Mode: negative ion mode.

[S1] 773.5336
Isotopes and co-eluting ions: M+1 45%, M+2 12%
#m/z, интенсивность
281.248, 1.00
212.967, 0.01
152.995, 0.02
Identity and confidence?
Ion C42H78O10P-, likely [M-H]- of C42H79O10P; structure open. Class: Glycerophospholipids. Observed at 10.5 min. CE 30.
Peak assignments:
- 281.248 C18H33O2-

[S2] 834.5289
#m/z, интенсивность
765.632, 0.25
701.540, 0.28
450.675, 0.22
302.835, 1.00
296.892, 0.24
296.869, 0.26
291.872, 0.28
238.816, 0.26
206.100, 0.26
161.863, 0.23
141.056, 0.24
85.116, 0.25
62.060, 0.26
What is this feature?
Tentative composition C46H77NO10P-. Much of the strong signal is not assigned to this ion. Observed at 10.7 min. CE 30.

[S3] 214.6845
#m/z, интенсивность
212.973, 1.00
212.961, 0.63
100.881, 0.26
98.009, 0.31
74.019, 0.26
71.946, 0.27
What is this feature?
Likely inorganic or metal-containing ion. The spectrum may be mixed. Observed at 10.3 min. CE 30.

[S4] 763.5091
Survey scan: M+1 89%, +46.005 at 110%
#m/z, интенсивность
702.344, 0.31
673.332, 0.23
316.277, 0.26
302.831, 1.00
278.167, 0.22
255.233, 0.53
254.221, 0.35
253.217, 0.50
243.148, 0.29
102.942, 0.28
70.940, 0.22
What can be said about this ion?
Tentative composition C43H73NO8P-. The selected precursor is its M+1 isotope peak. Observed at 10.6 min. CE 30.

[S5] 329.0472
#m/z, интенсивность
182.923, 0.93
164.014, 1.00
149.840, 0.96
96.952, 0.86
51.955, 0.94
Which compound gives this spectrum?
Likely inorganic or metal-containing ion. Observed at 10.5 min. CE 30.

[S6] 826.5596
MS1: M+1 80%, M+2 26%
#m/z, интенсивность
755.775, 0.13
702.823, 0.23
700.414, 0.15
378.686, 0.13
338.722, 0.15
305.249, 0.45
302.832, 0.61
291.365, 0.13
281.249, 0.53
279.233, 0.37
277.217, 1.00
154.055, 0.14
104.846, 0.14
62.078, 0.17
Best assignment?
Ion C45H81NO10P-, likely [M+HCOO]- of C44H80NO8P; structure open. Observed at 10.6 min. CE 30.
Peak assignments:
- 305.249 C20H33O2-
- 281.249 C18H33O2-
- 279.233 C18H31O2-
- 277.217 C18H29O2-

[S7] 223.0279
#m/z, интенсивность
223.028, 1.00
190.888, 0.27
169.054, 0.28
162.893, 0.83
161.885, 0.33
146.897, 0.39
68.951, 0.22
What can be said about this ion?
Likely inorganic or metal-containing ion. Observed at 10.5 min. CE 30.

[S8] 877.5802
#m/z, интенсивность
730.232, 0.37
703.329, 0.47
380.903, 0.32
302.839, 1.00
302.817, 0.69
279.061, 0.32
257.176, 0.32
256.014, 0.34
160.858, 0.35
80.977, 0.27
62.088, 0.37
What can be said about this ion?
Tentative composition C49H83NO10P-. The selected precursor is its M+1 isotope peak. Observed at 10.5 min. CE 30.

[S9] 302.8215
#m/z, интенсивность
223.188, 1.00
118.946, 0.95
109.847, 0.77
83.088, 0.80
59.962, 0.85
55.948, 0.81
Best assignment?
Likely inorganic or metal-containing ion. The spectrum may be mixed. Observed at 10.7 min. CE 30.

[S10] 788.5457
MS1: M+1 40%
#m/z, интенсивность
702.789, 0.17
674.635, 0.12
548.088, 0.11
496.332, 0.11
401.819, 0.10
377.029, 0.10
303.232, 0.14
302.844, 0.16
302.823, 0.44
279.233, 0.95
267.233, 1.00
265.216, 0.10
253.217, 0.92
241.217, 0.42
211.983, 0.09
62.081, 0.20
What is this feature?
Tentative composition C42H79NO10P-. Observed at 10.6 min. CE 30.
Peak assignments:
- 496.332 C28H49O5P-•
- 303.232 C20H31O2-
- 279.233 C18H31O2-
- 267.233 C17H31O2-
- 265.216 C17H29O2-
- 253.217 C16H29O2-
- 241.217 C15H29O2-

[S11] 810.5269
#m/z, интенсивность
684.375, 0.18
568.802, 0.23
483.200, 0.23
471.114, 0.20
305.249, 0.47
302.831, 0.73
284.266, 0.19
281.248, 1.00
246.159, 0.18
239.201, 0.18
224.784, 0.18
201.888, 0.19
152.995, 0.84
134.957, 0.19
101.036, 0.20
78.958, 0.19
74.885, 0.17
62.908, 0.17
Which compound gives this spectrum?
Tentative composition C42H78NNaO10P-. Another ion of the same compound would help confirm this. Observed at 10.7 min. CE 30.

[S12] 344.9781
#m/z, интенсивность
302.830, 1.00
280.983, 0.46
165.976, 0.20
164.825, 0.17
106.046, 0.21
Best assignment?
Likely inorganic or metal-containing ion. Observed at 10.6 min. CE 30.

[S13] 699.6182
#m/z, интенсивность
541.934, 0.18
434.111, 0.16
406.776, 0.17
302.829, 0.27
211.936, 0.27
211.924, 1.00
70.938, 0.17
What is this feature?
Likely inorganic or metal-containing ion. Observed at 10.5 min. CE 30.

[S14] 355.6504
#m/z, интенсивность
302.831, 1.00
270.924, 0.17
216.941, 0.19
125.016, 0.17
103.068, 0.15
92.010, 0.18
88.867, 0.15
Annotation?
Likely inorganic or metal-containing ion. Observed at 10.7 min. CE 30.

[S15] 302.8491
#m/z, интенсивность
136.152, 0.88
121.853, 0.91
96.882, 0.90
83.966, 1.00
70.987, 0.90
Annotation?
Likely inorganic or metal-containing ion. Observed at 10.7 min. CE 30.

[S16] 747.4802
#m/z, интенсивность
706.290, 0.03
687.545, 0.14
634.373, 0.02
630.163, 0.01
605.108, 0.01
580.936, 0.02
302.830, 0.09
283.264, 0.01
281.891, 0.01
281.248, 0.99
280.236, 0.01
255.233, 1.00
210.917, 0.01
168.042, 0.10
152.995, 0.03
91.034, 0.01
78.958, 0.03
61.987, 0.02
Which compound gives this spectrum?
Ranked ion formulas (unconfirmed): C41H67N2O10- (52% of fragment height). The spectrum may be mixed. Observed at 10.4 min. CE 30.

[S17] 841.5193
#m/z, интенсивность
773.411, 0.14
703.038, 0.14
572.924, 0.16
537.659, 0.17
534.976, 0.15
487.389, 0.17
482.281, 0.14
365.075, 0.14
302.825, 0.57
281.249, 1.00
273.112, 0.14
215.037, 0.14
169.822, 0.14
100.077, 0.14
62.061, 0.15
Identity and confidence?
Composition C43H79NaO12P-; not identified further. Another ion of the same compound would help confirm this. Much of the strong signal is not assigned to this ion. Observed at 10.4 min. CE 30.

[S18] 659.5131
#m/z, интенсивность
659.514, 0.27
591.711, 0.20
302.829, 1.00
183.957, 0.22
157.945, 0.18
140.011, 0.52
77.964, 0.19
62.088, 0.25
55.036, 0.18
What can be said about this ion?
Tentative composition C36H72N2O6P-. Much of the strong signal is not assigned to this ion. Observed at 10.7 min. CE 30.

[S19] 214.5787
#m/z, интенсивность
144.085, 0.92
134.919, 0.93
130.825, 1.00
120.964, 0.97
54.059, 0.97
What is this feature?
Likely inorganic or metal-containing ion. The spectrum may be mixed. Observed at 10.6 min. CE 30.

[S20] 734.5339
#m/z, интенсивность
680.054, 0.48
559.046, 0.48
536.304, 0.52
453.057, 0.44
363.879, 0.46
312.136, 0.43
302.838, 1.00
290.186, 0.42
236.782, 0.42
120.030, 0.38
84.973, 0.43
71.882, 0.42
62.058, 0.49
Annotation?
Tentative composition C39H77NO9P-. Much of the strong signal is not assigned to this ion. Observed at 10.5 min. CE 30.

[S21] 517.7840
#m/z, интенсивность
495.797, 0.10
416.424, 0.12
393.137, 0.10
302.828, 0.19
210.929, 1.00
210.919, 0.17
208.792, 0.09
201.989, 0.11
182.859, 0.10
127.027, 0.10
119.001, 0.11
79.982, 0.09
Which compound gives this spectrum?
Likely inorganic or metal-containing ion. Observed at 10.7 min. CE 30.

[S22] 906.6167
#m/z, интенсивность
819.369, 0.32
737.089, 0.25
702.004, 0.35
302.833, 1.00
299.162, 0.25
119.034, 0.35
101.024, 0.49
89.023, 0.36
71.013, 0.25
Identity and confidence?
Tentative composition C47H88NO15-. Much of the strong signal is not assigned to this ion. Observed at 10.5 min. CE 30.

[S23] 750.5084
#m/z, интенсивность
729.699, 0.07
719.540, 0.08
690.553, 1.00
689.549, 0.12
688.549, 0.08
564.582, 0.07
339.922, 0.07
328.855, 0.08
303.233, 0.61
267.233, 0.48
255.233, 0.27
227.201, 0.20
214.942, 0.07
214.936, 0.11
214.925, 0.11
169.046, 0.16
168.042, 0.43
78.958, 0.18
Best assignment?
Tentative composition C42H73NO8P-. Class: Glycerophospholipids. A better scan would help confirm this. The spectrum may be mixed. Observed at 10.7 min. CE 30.
Peak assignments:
- 303.233 C20H31O2-
- 267.233 C17H31O2-
- 255.233 C16H31O2-
- 227.201 C14H27O2-
- 168.042 C4H11NO4P-

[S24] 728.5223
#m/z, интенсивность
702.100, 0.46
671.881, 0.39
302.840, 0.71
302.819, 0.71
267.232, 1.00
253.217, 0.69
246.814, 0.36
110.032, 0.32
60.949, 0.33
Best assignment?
Tentative composition C40H75NO8P-. Another ion of the same compound would help confirm this. Much of the strong signal is not assigned to this ion. Observed at 10.5 min. CE 30.

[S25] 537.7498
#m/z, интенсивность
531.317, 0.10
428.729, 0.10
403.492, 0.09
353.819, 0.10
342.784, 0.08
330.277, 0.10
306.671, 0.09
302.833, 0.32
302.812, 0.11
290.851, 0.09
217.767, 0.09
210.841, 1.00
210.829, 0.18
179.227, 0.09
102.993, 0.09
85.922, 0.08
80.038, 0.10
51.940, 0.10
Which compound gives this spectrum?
Likely inorganic or metal-containing ion. Observed at 10.6 min. CE 30.

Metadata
Mass spectrometer: Thermo Q Exactive HF-X Orbitrap
Sample metadata: method: data-dependent MS2, negative mode; run type: pooled QC; chromatography: Reversed phase; Thermo Accucore C30 (150 x 2.1mm,2.6um); material: Hep3B Cells
Data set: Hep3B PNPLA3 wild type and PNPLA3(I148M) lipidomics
